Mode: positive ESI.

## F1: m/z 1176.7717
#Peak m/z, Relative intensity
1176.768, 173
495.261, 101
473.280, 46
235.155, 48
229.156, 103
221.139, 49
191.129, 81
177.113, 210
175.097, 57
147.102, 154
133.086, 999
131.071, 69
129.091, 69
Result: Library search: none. Formula: undetermined. By mass alone: 147.102 C7H15O3+, 133.086 C6H13O3+, 131.071 C6H11O3+, 129.091 C7H13O2+. Often a marker: 133.086 (polyethylene glycol unit); isomers are possible. Eluted at 7.1 min.

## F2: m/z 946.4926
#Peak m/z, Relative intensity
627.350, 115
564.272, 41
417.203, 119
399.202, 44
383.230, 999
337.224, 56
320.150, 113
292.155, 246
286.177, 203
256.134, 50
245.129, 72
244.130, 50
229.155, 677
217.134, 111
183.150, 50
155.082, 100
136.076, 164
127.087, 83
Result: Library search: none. Formula: undetermined. By mass alone: 155.082 C7H11N2O2+, 136.076 C8H10NO+, 127.087 C6H11N2O+. Often a marker: 136.076 (tyrosine immonium); isomers are possible. Eluted at 7.1 min.

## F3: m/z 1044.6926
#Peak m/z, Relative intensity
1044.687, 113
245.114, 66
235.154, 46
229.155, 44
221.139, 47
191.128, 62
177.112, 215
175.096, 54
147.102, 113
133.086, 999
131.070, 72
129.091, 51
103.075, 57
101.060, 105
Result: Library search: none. Formula: undetermined. By mass alone: 147.102 C7H15O3+, 133.086 C6H13O3+, 131.070 C6H11O3+, 129.091 C7H13O2+, 103.075 C5H11O2+. Often a marker: 133.086 (polyethylene glycol unit); isomers are possible. Eluted at 7.1 min.

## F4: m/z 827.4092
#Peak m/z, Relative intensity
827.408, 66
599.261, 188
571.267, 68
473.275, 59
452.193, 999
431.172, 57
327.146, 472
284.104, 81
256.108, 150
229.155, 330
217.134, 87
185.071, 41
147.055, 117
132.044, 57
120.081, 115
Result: C43H55N8O9+; most likely C43H54N8O9 as [M+H]+. No structure assigned. Eluted at 6.9 min.
Assigned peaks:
827.408 C43H55N8O9+ precursor
599.261 C32H35N6O6+
284.104 C15H14N3O3+
256.108 C14H14N3O2+
229.155 C11H21N2O3+
217.134 C13H17N2O+
185.071 C11H9N2O+
147.055 C8H7N2O+
132.044 C8H6NO+
120.081 C8H10N+

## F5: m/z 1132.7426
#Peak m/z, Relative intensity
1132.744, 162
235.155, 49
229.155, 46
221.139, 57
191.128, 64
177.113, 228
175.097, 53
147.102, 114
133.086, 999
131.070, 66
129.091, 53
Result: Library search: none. Formula: undetermined. By mass alone: 147.102 C7H15O3+, 133.086 C6H13O3+, 131.070 C6H11O3+, 129.091 C7H13O2+. Often a marker: 133.086 (polyethylene glycol unit); isomers are possible. Eluted at 7.1 min.

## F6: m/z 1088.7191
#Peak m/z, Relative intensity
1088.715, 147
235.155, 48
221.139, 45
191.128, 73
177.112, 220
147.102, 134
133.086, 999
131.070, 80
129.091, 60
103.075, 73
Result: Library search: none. Formula: undetermined. By mass alone: 147.102 C7H15O3+, 133.086 C6H13O3+, 131.070 C6H11O3+, 129.091 C7H13O2+, 103.075 C5H11O2+. Often a marker: 133.086 (polyethylene glycol unit); isomers are possible. Eluted at 7.1 min.

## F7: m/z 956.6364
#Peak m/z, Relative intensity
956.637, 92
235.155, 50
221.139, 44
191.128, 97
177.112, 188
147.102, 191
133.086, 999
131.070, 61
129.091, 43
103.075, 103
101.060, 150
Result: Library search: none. Formula: undetermined. By mass alone: 147.102 C7H15O3+, 133.086 C6H13O3+, 131.070 C6H11O3+, 103.075 C5H11O2+, 101.060 C5H9O2+. Often a marker: 133.086 (polyethylene glycol unit); isomers are possible. Eluted at 7.0 min.

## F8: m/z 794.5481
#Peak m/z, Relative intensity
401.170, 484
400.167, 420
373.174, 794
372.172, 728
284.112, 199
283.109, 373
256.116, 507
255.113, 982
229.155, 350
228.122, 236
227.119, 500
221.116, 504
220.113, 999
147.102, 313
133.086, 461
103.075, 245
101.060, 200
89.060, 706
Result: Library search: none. Formula: undetermined. By mass alone: 147.102 C7H15O3+, 133.086 C6H13O3+, 103.075 C5H11O2+, 101.060 C5H9O2+, 89.060 C4H9O2+. Often a marker: 133.086 (polyethylene glycol unit), 89.060 (polyethylene glycol unit); isomers are possible. Eluted at 7.2 min.

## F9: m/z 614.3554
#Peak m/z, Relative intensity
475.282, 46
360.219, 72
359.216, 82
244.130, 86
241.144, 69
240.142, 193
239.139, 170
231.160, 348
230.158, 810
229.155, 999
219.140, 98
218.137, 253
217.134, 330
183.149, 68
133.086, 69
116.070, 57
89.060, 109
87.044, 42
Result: C32H48N5O7+; most likely C32H47N5O7 as [M+H]+. No structure assigned. A better scan would help confirm this. Eluted at 7.1 min.
Assigned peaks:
475.282 C26H39N2O6+
360.219 C22H26N5+
244.130 C10H18N3O4+
239.139 C12H19N2O3+
229.155 C11H21N2O3+
217.134 C13H17N2O+
183.149 C10H19N2O+
116.070 C5H10NO2+
87.044 C4H7O2+

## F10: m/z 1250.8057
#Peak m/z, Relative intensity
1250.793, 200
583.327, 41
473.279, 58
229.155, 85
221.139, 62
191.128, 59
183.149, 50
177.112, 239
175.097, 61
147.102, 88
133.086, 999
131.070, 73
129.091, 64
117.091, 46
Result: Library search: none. Formula: undetermined. By mass alone: 147.102 C7H15O3+, 133.086 C6H13O3+, 131.070 C6H11O3+. Often a marker: 133.086 (polyethylene glycol unit); isomers are possible. Eluted at 6.9 min.

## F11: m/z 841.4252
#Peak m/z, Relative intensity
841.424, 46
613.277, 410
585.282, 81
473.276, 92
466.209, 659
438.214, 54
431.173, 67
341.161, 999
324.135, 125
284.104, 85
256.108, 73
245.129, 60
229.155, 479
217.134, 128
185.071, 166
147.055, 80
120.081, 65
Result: Best ion formula, uncertain: C44H57N8O9+. Eluted at 7.2 min.
Assigned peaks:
841.424 C44H57N8O9+ precursor
613.277 C33H37N6O6+
324.135 C18H18N3O3+
284.104 C15H14N3O3+
256.108 C14H14N3O2+
245.129 C14H17N2O2+
229.155 C11H21N2O3+
217.134 C13H17N2O+
185.071 C11H9N2O+
147.055 C8H7N2O+
120.081 C8H10N+

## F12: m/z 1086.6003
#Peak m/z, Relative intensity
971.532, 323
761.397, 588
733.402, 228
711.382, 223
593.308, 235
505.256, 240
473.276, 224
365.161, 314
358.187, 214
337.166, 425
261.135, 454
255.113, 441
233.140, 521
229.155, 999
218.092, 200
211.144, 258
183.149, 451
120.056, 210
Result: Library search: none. Formula: undetermined. By mass alone: 120.056 C6H6N3+. Eluted at 6.9 min.

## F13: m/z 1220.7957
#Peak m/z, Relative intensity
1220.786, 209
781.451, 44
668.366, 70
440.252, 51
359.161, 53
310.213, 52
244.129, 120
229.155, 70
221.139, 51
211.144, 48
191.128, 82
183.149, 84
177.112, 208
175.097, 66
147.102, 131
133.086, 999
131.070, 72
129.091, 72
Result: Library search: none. Formula: undetermined. By mass alone: 147.102 C7H15O3+, 133.086 C6H13O3+, 131.070 C6H11O3+, 129.091 C7H13O2+. Often a marker: 133.086 (polyethylene glycol unit); isomers are possible. Eluted at 7.1 min.

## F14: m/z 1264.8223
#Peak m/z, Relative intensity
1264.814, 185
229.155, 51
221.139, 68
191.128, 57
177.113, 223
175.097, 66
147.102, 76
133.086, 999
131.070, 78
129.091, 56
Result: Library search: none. Formula: undetermined. By mass alone: 147.102 C7H15O3+, 133.086 C6H13O3+, 131.070 C6H11O3+, 129.091 C7H13O2+. Often a marker: 133.086 (polyethylene glycol unit); isomers are possible. Eluted at 7.2 min.

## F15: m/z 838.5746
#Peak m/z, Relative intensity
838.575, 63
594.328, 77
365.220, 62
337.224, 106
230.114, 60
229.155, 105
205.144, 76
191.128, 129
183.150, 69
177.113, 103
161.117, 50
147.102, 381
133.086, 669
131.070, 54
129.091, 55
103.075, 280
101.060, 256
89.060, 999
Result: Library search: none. Formula: undetermined. By mass alone: 147.102 C7H15O3+, 133.086 C6H13O3+, 131.070 C6H11O3+, 129.091 C7H13O2+, 103.075 C5H11O2+, 101.060 C5H9O2+, 89.060 C4H9O2+. Often a marker: 133.086 (polyethylene glycol unit), 89.060 (polyethylene glycol unit); isomers are possible. Eluted at 7.2 min.

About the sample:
Source: Escherichia coli
MS platform: Orbitrap ID-X
Study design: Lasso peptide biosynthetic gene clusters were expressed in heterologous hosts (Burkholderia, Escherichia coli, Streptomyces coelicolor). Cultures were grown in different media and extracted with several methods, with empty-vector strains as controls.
Method: Orbitrap ID-X LC-MS/MS
Medium: LB
Extract: XAD resin
Project: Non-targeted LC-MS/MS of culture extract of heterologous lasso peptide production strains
